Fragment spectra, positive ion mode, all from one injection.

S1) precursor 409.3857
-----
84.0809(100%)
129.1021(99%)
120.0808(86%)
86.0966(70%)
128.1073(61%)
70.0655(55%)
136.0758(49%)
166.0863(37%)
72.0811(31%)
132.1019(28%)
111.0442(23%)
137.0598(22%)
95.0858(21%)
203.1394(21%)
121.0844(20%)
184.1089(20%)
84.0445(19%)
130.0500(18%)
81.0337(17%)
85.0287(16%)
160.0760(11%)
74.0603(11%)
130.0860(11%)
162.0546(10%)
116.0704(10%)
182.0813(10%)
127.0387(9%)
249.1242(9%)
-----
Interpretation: By mass alone: 130.0500 C5H8NO3+, 120.0808 C8H10N+, 116.0704 C5H10NO2+, 95.0858 C7H11+, 86.0966 C5H12N+, 85.0287 C4H5O2+, 84.0809 C5H10N+, 84.0445 C4H6NO+, 74.0603 C3H8NO+, 72.0811 C4H10N+, 70.0655 C4H8N+. Often a marker: 120.0808 (phenylalanine immonium), 86.0966 (leucine or isoleucine immonium), 84.0809 (lysine or pipecolate immonium); isomers are possible. RT = 32 s

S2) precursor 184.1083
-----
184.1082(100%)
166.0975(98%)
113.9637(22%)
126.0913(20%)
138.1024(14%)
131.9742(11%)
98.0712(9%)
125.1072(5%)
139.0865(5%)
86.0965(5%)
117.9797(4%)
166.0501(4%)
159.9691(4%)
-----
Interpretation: Best ion formula, uncertain: C8H14N3O2+. Confidence 0.70. RT = 34 s.
Assigned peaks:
- 184.1082 precursor
- 166.0975 C8H12N3O+
- 139.0865 C7H11N2O+
- 138.1024 C7H12N3+
- 126.0913 C7H12NO+
- 125.1072 C7H13N2+
- 98.0712 C4H8N3+
- 86.0965 C5H12N+

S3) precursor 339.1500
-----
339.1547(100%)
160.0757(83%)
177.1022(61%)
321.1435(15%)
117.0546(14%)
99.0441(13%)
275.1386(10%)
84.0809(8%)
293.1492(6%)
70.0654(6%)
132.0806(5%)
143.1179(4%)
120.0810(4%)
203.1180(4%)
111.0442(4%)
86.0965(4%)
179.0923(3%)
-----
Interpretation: By mass alone: 132.0806 C9H10N+, 117.0546 C5H9O3+, 84.0809 C5H10N+, 70.0654 C4H8N+. RT = 41 s

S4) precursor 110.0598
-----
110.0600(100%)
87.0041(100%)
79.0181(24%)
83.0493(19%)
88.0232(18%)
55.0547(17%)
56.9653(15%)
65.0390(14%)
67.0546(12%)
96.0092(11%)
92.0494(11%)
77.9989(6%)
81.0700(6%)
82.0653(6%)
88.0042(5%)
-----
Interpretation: Best ion formula, uncertain: C6H8NO+. Possibly formed in the source. RT = 41 s

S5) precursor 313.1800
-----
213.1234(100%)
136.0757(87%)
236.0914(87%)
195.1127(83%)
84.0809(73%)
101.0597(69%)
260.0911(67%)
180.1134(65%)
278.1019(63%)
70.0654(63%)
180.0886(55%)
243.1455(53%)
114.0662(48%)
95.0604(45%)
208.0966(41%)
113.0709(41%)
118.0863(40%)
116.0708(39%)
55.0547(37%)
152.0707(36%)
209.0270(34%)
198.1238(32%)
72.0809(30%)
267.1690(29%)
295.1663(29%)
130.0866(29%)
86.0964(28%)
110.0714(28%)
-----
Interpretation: By mass alone: 118.0863 C5H12NO2+, 113.0709 C5H9N2O+, 95.0604 C5H7N2+, 86.0964 C5H12N+, 84.0809 C5H10N+, 72.0809 C4H10N+, 70.0654 C4H8N+, 55.0547 C4H7+. Often a marker: 86.0964 (leucine or isoleucine immonium), 84.0809 (lysine or pipecolate immonium), 70.0654 (proline immonium); isomers are possible. RT = 43 s

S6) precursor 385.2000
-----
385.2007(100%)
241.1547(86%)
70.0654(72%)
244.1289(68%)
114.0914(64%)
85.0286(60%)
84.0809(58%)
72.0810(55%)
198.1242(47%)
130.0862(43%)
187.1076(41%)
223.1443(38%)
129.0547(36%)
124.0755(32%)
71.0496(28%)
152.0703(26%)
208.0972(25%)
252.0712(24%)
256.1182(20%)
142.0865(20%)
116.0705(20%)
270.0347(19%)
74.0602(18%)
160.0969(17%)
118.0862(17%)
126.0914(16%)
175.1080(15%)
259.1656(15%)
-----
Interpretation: By mass alone: 118.0862 C5H12NO2+, 116.0705 C5H10NO2+, 85.0286 C4H5O2+, 84.0809 C5H10N+, 74.0602 C3H8NO+, 72.0810 C4H10N+, 70.0654 C4H8N+. Often a marker: 84.0809 (lysine or pipecolate immonium), 70.0654 (proline immonium); isomers are possible. RT = 43 s

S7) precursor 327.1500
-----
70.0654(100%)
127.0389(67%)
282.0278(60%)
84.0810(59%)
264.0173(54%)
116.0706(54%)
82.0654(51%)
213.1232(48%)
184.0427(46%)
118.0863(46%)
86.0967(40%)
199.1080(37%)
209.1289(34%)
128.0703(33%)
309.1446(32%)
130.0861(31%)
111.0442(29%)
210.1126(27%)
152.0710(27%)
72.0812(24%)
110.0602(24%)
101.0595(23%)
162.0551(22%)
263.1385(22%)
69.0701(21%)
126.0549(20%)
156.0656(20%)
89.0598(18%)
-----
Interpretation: By mass alone: 118.0863 C5H12NO2+, 116.0706 C5H10NO2+, 89.0598 C4H9O2+, 86.0967 C5H12N+, 84.0810 C5H10N+, 82.0654 C5H8N+, 72.0812 C4H10N+, 70.0654 C4H8N+, 69.0701 C5H9+. Often a marker: 89.0598 (polyethylene glycol unit), 86.0967 (leucine or isoleucine immonium), 84.0810 (lysine or pipecolate immonium); isomers are possible. RT = 43 s

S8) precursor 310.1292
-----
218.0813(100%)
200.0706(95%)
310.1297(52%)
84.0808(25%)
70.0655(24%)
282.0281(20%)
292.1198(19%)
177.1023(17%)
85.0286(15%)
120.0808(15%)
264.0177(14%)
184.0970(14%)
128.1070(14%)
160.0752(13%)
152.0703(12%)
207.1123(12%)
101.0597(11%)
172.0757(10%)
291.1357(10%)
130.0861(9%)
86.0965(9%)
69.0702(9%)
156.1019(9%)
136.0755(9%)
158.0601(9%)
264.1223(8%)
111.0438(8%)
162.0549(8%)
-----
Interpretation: Best ion formula, uncertain: C15H20NO6+. Confidence 0.79. RT = 44 s.
Assigned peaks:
- 310.1297 precursor
- 292.1198 C15H18NO5+
- 264.1223 C14H18NO4+
- 218.0813 C12H12NO3+
- 200.0706 C12H10NO2+
- 184.0970 C9H14NO3+
- 172.0757 C11H10NO+
- 162.0549 C9H8NO2+
- 160.0752 C10H10NO+
- 158.0601 C10H8NO+
- 156.1019 C8H14NO2+
- 152.0703 C8H10NO2+
- 136.0755 C8H10NO+
- 130.0861 C6H12NO2+
- 128.1070 C7H14NO+
- 120.0808 C8H10N+
- 111.0438 C6H7O2+
- 101.0597 C5H9O2+
- 86.0965 C5H12N+
- 85.0286 C4H5O2+
- 84.0808 C5H10N+
- 70.0655 C4H8N+
- 69.0702 C5H9+
Chance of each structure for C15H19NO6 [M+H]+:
- COC(=O)C=C(Nc1ccc(C(C)O)cc1OC)C(=O)OC 0.15
- COC(=O)C=C(Nc1cc(CCO)cc(OC)c1)C(=O)OC 0.03
- none of these 0.82

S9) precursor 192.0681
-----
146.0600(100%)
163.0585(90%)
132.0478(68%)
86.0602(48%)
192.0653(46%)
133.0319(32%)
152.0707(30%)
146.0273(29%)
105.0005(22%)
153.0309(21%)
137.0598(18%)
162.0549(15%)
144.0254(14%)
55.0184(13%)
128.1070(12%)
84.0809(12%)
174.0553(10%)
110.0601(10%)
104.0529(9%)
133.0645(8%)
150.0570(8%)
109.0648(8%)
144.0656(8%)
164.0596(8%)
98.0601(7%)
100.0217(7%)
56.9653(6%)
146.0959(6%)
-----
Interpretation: Likely formula C7H13NO3S ([M+H]+, ion C7H14NO3S+). RT = 44 s

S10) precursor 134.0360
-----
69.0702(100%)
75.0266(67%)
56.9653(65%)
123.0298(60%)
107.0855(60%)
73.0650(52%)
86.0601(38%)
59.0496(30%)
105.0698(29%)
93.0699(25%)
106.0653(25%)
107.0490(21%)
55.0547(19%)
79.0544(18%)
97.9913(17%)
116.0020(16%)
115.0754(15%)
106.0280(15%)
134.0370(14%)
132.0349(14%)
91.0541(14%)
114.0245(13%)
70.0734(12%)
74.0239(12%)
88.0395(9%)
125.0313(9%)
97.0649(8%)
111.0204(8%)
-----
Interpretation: By mass alone: 86.0601 C4H8NO+, 79.0544 C6H7+, 69.0702 C5H9+, 59.0496 C3H7O+, 55.0547 C4H7+. RT = 46 s

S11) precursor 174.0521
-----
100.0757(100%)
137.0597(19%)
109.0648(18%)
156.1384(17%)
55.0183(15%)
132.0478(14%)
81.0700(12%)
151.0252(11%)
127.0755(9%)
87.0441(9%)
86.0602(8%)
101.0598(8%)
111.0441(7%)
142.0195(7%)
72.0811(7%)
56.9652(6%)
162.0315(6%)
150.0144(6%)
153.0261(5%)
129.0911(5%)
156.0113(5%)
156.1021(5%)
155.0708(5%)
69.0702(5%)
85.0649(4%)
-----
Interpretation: Best ion formula, uncertain: C8H9NNaO2+. This ion alone may not settle the call. Some main peaks are unassigned, so the spectrum may be mixed. RT = 49 s

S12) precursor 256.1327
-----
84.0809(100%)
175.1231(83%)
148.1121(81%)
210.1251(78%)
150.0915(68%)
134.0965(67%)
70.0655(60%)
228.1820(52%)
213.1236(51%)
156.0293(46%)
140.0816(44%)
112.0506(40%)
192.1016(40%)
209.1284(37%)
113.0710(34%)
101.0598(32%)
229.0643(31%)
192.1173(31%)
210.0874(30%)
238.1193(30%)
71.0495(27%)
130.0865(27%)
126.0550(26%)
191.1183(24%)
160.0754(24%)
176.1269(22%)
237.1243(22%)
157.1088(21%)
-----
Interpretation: Losses from the precursor: CH2O2 + H2O to 192.1173. By mass alone: 148.1121 C10H14N+, 134.0965 C9H12N+, 84.0809 C5H10N+, 70.0655 C4H8N+. Often a marker: 84.0809 (lysine or pipecolate immonium), 70.0655 (proline immonium); isomers are possible. RT = 56 s

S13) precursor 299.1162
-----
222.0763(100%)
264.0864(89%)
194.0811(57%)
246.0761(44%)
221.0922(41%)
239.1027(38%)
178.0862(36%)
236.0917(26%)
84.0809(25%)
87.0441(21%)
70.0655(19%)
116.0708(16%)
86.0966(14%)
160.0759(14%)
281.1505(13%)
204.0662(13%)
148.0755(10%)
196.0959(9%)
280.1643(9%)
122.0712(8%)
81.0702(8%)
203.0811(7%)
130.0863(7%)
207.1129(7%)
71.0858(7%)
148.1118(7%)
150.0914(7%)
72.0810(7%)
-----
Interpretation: By mass alone: 148.1118 C10H14N+, 116.0708 C5H10NO2+, 87.0441 C4H7O2+, 86.0966 C5H12N+, 84.0809 C5H10N+, 81.0702 C6H9+, 72.0810 C4H10N+, 71.0858 C5H11+, 70.0655 C4H8N+. Often a marker: 84.0809 (lysine or pipecolate immonium), 70.0655 (proline immonium); isomers are possible. RT = 58 s

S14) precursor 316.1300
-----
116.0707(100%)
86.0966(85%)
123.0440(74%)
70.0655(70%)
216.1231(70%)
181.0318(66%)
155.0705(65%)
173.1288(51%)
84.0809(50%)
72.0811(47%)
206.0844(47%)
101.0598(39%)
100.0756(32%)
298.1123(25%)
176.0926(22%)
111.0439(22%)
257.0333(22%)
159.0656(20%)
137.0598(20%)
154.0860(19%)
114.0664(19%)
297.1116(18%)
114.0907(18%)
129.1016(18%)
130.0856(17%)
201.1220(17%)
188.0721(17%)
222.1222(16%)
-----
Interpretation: Ranked ion formulas (unconfirmed): C14H23NO5P+ 0.45; C13H22N3O4S+ 0.27; C16H18N3O4+ 0.26. By mass alone: 116.0707 C5H10NO2+, 86.0966 C5H12N+, 84.0809 C5H10N+, 72.0811 C4H10N+, 70.0655 C4H8N+. Often a marker: 86.0966 (leucine or isoleucine immonium), 84.0809 (lysine or pipecolate immonium), 70.0655 (proline immonium); isomers are possible. RT = 61 s

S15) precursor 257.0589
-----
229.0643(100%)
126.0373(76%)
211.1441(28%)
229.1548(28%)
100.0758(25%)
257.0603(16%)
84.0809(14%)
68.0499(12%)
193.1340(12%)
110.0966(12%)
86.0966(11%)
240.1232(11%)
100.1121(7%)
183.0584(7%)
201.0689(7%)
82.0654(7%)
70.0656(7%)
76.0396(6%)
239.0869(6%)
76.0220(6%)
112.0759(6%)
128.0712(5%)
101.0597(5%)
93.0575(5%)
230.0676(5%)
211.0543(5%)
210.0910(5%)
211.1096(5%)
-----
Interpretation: Ranked ion formulas (unconfirmed): C10H13N2O4S+ 0.65. If right, neutral C10H12N2O4S, [M+H]+. Under C10H13N2O4S+: assigned ions: 229.0643 C9H13N2O3S+, 211.0543 C9H11N2O2S+, 201.0689 C8H13N2O2S+, 183.0584 C8H11N2OS+, 128.0712 C6H10NO2+, 126.0373 C6H8NS+, 112.0759 C6H10NO+, 110.0966 C7H12N+, 101.0597 C5H9O2+, 100.0758 C5H10NO+, 84.0809 C5H10N+, 82.0654 C5H8N+, 76.0396 C2H6NO2+, 76.0220 C2H6NS+, 70.0656 C4H8N+, 68.0499 C4H6N+. Losses from the precursor: CO to 229.0643. RT = 68 s

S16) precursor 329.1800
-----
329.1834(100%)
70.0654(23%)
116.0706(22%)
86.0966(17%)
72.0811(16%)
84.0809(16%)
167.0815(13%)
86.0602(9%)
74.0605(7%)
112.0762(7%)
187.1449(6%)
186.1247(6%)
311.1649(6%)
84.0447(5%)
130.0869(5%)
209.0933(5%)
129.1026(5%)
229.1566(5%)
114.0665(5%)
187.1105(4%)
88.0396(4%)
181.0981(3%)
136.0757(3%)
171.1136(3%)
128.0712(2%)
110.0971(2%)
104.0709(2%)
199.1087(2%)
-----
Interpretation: By mass alone: 116.0706 C5H10NO2+, 110.0971 C7H12N+, 104.0709 C4H10NO2+, 88.0396 C3H6NO2+, 86.0966 C5H12N+, 86.0602 C4H8NO+, 84.0809 C5H10N+, 84.0447 C4H6NO+, 74.0605 C3H8NO+, 72.0811 C4H10N+, 70.0654 C4H8N+. Often a marker: 86.0966 (leucine or isoleucine immonium), 84.0809 (lysine or pipecolate immonium), 84.0447 (glutamate or glutamine fragment); isomers are possible. RT = 71 s

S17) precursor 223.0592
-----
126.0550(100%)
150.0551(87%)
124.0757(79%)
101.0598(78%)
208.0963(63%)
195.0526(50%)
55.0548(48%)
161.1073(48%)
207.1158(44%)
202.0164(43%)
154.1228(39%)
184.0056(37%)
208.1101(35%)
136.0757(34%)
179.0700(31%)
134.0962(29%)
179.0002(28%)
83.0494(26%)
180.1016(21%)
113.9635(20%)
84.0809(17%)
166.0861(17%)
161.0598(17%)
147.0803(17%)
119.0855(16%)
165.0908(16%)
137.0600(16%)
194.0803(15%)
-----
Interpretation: Losses from the precursor: CO2 to 179.0700, C3H2O3 to 137.0600. By mass alone: 119.0855 C9H11+, 55.0548 C4H7+. RT = 73 s

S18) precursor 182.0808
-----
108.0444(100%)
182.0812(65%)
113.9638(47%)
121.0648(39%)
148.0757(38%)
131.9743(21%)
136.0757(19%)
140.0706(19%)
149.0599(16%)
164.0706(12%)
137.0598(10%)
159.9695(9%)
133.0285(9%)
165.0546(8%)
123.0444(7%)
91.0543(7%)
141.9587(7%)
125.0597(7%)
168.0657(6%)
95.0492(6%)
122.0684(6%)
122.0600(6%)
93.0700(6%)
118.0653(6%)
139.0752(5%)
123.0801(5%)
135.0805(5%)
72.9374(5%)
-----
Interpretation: Likely formula C9H11NO3 ([M+H]+, ion C9H12NO3+). Confidence 0.86. RT = 78 s.
Assigned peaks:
- 182.0812 precursor
- 168.0657 C8H10NO3+
- 165.0546 C9H9O3+
- 164.0706 C9H10NO2+
- 140.0706 C7H10NO2+
- 139.0752 C8H11O2+
- 137.0598 C8H9O2+
- 136.0757 C8H10NO+
- 133.0285 C8H5O2+
- 125.0597 C7H9O2+
- 123.0801 C8H11O+
- 123.0444 C7H7O2+
- 122.0600 C7H8NO+
- 121.0648 C8H9O+
- 118.0653 C8H8N+
- 108.0444 C6H6NO+
- 95.0492 C6H7O+
- 93.0700 C7H9+
- 91.0543 C7H7+
Chance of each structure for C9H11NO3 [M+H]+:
- Tyrosine, NC(Cc1ccc(O)cc1)C(=O)O 0.15
- none of these 0.85

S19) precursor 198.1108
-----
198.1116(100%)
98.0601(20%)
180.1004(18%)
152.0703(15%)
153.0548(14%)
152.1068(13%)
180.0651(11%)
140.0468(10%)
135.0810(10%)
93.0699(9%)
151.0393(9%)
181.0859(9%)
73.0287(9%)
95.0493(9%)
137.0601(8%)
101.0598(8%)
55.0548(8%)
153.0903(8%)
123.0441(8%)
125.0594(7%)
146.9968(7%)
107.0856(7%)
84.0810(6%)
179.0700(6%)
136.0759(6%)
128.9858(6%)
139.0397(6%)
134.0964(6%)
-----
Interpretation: Best ion formula, uncertain: C10H16NO3+. This scan alone may not settle the call. Confidence 0.86. RT = 78 s.
Assigned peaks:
- 198.1116 precursor
- 181.0859 C10H13O3+
- 153.0903 C9H13O2+
- 153.0548 C8H9O3+
- 152.1068 C9H14NO+
- 152.0703 C8H10NO2+
- 140.0468 C7H8O3+•
- 139.0397 C7H7O3+
- 137.0601 C8H9O2+
- 136.0759 C8H10NO+
- 135.0810 C9H11O+
- 134.0964 C9H12N+
- 125.0594 C7H9O2+
- 123.0441 C7H7O2+
- 107.0856 C8H11+
- 101.0598 C5H9O2+
- 98.0601 C5H8NO+
- 95.0493 C6H7O+
- 93.0699 C7H9+
- 84.0810 C5H10N+
- 73.0287 C3H5O2+
- 55.0548 C4H7+

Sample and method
Organism: Homo sapiens
Instrument: Q Exactive
Clinical group: healthy
Extract: ethanol-water (9:1)
Method: C18 positive ESI, Q Exactive
Material: feces
Dataset: Amerindians UrbanizationGradient
MassIVE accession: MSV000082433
